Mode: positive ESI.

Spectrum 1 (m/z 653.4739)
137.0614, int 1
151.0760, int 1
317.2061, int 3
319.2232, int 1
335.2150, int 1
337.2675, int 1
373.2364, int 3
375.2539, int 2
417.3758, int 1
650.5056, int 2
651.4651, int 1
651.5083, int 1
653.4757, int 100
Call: Ion formula probably C39H66NaO6+. This scan alone may not settle the call. RT = 630 s

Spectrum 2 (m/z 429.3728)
135.0823, int 5
137.0975, int 4
149.0972, int 18 C10H13O+
163.1112, int 12 C11H15O+
164.0824, int 12 C10H12O2+•
165.0913, int 100 C10H13O2+
166.0954, int 14
173.1320, int 4
175.1111, int 4 C12H15O+
177.0924, int 16
187.1110, int 4 C13H15O+
191.1065, int 12 C12H15O2+
205.1205, int 16
219.1388, int 9 C14H19O2+
233.1604, int 3
289.2171, int 4
367.3571, int 3
429.3775, int 10 C29H49O2+ (precursor)
Call: Ion formula C29H49O2+; adduct and structure open. Class: Prenol lipids. This scan alone may not settle the call. Confidence 0.94. RT = 624 s.
Ranked candidates for C29H48O2 [M+H]+: C=C(C)CCCC(C)CCCC(C)CCCC1(C)CCc2c(C)c(O)c(C)c(C)c2O1 0.30; C=C(C)C(CCC(C)CCCC(C)C)CCC1(C)CCc2c(C)c(O)c(C)c(C)c2O1 0.03; other 0.67

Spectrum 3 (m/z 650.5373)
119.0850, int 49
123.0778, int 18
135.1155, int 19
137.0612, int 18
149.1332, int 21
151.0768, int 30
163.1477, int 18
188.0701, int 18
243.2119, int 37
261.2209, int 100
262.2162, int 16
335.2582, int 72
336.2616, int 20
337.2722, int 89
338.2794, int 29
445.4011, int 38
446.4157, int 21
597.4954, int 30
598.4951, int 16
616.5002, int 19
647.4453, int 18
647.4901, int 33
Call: Ion formula probably C39H72NO6+. Another ion of the same compound would help confirm this. RT = 625 s

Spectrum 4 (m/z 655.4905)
261.2235, int 4
319.2260, int 7 C20H31O3+
337.2768, int 3
339.2887, int 4 C21H39O3+
375.2515, int 22 C21H36NaO4+
376.2534, int 8
599.5028, int 3
653.4714, int 4
655.4929, int 100 C39H68NaO6+ (precursor)
Call: Likely formula C39H68O6 ([M+Na]+, ion C39H68NaO6+). Confidence 0.72. RT = 648 s

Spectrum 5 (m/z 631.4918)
97.1037, int 4
109.1018, int 4 C8H13+
277.2214, int 6
278.2157, int 4
295.2250, int 8 C16H32NaO3+
313.2737, int 6 C19H37O3+
321.3121, int 7 C20H42NaO+
353.2596, int 4
375.2523, int 4 C21H36NaO4+
629.4747, int 5
629.5114, int 5
631.4924, int 100 C37H68NaO6+ (precursor)
Call: Ion formula probably C37H68NaO6+. Confidence 0.71. RT = 645 s

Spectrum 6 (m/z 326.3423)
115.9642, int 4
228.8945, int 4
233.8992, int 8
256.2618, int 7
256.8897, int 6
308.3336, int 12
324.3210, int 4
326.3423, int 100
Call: Ion formula probably C21H44NO+. This scan alone may not settle the call. RT = 625 s

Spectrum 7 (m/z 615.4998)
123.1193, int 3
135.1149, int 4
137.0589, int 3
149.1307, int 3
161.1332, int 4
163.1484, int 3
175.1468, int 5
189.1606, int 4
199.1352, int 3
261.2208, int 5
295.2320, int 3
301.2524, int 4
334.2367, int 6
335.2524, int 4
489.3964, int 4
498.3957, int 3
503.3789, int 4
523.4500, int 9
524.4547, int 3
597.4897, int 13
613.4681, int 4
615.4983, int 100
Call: Ion formula probably C39H67O5+. RT = 625 s

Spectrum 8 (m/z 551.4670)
93.0703, int 15 C7H9+
95.0857, int 15 C7H11+
105.0678, int 8
107.0854, int 9 C8H11+
109.1012, int 14 C8H13+
119.0850, int 17 C9H11+
121.1019, int 38 C9H13+
131.0838, int 12
133.1036, int 11
135.1176, int 48 C10H15+
137.0590, int 15 C8H9O2+
147.1174, int 12 C11H15+
149.1314, int 23
151.0767, int 26
159.1163, int 10 C12H15+
187.1488, int 17 C14H19+
195.1334, int 8
237.1854, int 10 C15H25O2+
259.2068, int 9 C18H27O+
277.2166, int 100 C18H29O2+
278.2191, int 16
432.3923, int 12
Call: Ion formula probably C34H63O5+. Another ion of the same compound would help confirm this. Confidence 0.83. RT = 621 s

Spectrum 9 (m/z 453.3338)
187.0365, int 100 C9H8NaO3+
188.0385, int 9
205.0468, int 7
406.3791, int 23
407.3828, int 4
450.4032, int 59
451.4046, int 11
453.3367, int 16 C28H46NaO3+ (precursor)
Call: Ion formula probably C28H46NaO3+. Another ion of the same compound would help confirm this. Confidence 0.70. RT = 643 s

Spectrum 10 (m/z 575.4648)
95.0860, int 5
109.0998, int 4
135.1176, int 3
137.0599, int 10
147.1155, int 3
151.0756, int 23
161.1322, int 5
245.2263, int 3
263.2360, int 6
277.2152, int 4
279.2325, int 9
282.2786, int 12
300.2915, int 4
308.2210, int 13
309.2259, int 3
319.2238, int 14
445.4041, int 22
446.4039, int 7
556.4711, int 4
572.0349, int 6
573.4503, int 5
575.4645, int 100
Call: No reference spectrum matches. No confident formula. Fragments with one fitting formula: 161.1322 C12H17+, 151.0756 C9H11O2+, 137.0599 C8H9O2+, 95.0860 C7H11+. RT = 635 s

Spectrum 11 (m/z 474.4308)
121.0649, int 100 C8H9O+
122.0678, int 10
138.0921, int 21 C8H12NO+
251.0462, int 33
252.0493, int 4
307.1092, int 37
308.1123, int 6
363.1718, int 32
364.1774, int 6
474.4317, int 25 C31H56NO2+ (precursor)
Call: Tentatively CCCCCCCCCCCCCCCCCCCCCCC(=O)NCCc1ccc(O)cc1 or a related isomer (C31H55NO2, [M+H]+). This structure is predicted, not taken from a compound database. Class: Phenols. Confidence 0.60. RT = 628 s.
Ranked candidates for C31H55NO2 [M+H]+: CCCCCCCCCCCCCCCCCCCCCCC(=O)NCCc1ccc(O)cc1 (in silico) 0.60; other 0.40

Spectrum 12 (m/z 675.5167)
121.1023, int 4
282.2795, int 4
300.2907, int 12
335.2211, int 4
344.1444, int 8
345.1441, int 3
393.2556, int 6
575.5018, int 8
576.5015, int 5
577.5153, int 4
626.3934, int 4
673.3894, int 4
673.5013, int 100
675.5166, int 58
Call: Ion formula C39H72NaO7+; adduct and structure open. This scan alone may not settle the call. RT = 623 s

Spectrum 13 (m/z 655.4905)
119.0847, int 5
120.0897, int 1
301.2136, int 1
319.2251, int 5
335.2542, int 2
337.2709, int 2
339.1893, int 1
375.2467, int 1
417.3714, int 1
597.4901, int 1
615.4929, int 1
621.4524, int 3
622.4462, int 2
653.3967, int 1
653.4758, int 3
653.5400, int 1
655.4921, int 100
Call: Ion formula probably C39H68NaO6+. RT = 625 s

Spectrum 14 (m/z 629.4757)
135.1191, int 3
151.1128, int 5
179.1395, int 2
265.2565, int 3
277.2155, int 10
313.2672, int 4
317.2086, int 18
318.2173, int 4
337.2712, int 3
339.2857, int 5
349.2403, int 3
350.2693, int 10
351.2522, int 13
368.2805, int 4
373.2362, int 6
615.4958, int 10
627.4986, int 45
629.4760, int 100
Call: Ion formula probably C37H66NaO6+. RT = 650 s

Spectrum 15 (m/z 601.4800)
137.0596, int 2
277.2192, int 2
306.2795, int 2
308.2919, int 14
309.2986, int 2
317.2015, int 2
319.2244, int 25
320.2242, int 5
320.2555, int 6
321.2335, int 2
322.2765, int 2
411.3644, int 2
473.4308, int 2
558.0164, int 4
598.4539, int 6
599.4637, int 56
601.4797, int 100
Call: Ion formula C36H66NaO5+; adduct and structure open. This scan alone may not settle the call. RT = 640 s

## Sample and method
Source given for the study: food metagenome
Mass spectrometer: maXis
Run details: food category: food_source_plant; method: C18 reverse phase UHPLC, ESI positive, Bruker maXis impact HD; setting: solid material, frozen; material: Quinoa_raw; extract: ethanol-water (19:1)
Dataset: GFOP - Food - Beverage - Data set 1
